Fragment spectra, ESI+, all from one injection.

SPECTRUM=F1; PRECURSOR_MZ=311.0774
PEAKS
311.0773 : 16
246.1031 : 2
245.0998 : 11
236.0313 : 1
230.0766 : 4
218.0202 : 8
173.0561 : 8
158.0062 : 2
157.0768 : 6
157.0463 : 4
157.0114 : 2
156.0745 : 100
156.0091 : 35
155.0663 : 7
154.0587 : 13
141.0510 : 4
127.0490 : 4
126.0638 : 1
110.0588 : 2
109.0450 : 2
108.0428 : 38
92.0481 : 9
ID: Composition C12H15N4O4S+; not identified further. This scan alone may not settle the call. Much of the strong signal is not assigned to this ion. RT = 3.8 min

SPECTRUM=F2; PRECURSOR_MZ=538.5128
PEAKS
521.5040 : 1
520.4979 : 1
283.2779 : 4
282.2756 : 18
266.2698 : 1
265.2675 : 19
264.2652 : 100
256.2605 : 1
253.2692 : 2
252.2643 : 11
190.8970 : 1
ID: Ion C34H68NO3+, likely [M+H]+ of C34H67NO3; structure open. Likely class: Sphingolipids. This scan alone may not settle the call. Estimated probability 0.84. RT = 9.5 min.
Assigned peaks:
  m/z 264.2652 C18H34N+
  m/z 282.2756 C18H36NO+

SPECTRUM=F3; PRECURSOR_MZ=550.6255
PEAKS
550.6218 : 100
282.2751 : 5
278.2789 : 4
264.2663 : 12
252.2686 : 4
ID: Best ion formula, uncertain: C38H80N+. RT = 9.7 min

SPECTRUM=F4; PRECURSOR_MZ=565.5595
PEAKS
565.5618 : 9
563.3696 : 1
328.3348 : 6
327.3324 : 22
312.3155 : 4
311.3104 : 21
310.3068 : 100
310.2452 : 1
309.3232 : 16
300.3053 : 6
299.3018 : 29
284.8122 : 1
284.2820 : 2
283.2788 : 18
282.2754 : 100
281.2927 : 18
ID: [M+H]+ of C36H72N2O2; a weak lead is N-[2-(hexadecanoylamino)ethyl]octadecanamide, CCCCCCCCCCCCCCCCCC(=O)NCCNC(=O)CCCCCCCCCCCCCCC or something close to it. This scan alone may not settle the call. Estimated probability 0.69. RT = 10.1 min.
Assigned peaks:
  m/z 281.2927 C18H37N2+
  m/z 282.2754 C18H36NO+
  m/z 299.3018 C18H39N2O+
  m/z 309.3232 C20H41N2+
  m/z 310.3068 C20H40NO+
  m/z 565.5618 C36H73N2O2+ precursor
Candidates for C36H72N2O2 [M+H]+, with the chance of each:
  N-[2-(hexadecanoylamino)ethyl]octadecanamide, CCCCCCCCCCCCCCCCCC(=O)NCCNC(=O)CCCCCCCCCCCCCCC: 69%
  not listed: 31%

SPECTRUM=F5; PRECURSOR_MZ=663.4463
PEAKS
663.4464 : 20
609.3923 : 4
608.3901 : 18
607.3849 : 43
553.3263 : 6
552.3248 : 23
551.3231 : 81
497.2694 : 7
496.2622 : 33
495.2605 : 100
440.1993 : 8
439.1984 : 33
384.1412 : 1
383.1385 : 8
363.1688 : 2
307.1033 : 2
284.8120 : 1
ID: Likely Tris(2,4-di-tert-butylphenyl)phosphate, CC(C)(C)c1ccc(OP(=O)(Oc2ccc(C(C)(C)C)cc2C(C)(C)C)Oc2ccc(C(C)(C)C)cc2C(C)(C)C)c(C(C)(C)C)c1 (C42H63O4P, [M+H]+). Likely class: Organic phosphoric acids and derivatives. Estimated probability 0.84. RT = 10.4 min.
Assigned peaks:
  m/z 383.1385 C22H24O4P+
  m/z 439.1984 C26H32O4P+
  m/z 495.2605 C30H40O4P+ (loss of C12H24)
  m/z 551.3231 C34H48O4P+ (loss of C8H16)
  m/z 607.3849 C38H56O4P+ (loss of C4H8)
  m/z 663.4464 C42H64O4P+ precursor
Candidates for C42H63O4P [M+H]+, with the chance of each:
  Tris(2,4-di-tert-butylphenyl)phosphate, CC(C)(C)c1ccc(OP(=O)(Oc2ccc(C(C)(C)C)cc2C(C)(C)C)Oc2ccc(C(C)(C)C)cc2C(C)(C)C)c(C(C)(C)C)c1: 84%
  not listed: 16%

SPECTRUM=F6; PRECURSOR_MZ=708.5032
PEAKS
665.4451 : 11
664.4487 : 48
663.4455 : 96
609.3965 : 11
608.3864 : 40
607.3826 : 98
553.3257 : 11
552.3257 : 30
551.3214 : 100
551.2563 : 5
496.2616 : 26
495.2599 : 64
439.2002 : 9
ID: Neutral losses: C2H7N to 663.4455. Formula candidates: C40H70NO9+ 0.16. RT = 10.4 min

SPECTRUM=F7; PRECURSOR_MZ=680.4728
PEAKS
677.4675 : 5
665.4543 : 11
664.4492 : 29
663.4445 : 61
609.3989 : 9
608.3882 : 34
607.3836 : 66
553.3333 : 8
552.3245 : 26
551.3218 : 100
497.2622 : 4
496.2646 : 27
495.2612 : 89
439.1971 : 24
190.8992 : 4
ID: Best ion formula, uncertain: C42H67NO4P+. Estimated probability 0.63. RT = 10.4 min.
Assigned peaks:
  m/z 439.1971 C26H32O4P+
  m/z 495.2612 C30H40O4P+ (loss of C12H27N)
  m/z 551.3218 C34H48O4P+ (loss of C8H19N)
  m/z 607.3836 C38H56O4P+ (loss of C4H11N)
  m/z 608.3882 C37H55NO4P+ (loss of C5H12)
  m/z 609.3989 C38H58O4P+ (loss of C4H9N)
  m/z 663.4445 C42H64O4P+ (loss of NH3)

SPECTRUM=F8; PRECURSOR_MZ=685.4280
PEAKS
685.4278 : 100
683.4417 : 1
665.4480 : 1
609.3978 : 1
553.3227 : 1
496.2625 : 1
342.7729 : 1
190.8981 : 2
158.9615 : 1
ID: Best ion formula, uncertain: C42H63NaO4P+. Another ion of the same compound would help confirm this. RT = 10.4 min

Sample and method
Acquired on: impact
Study design: Metabolomics of intestinal biopsies from people with inflammatory bowel disease (IBD), sampled at several time points. Runs include blanks, solvent tests, standard mixes and a pooled QC alongside the biopsy samples.
Sample: run type: blank
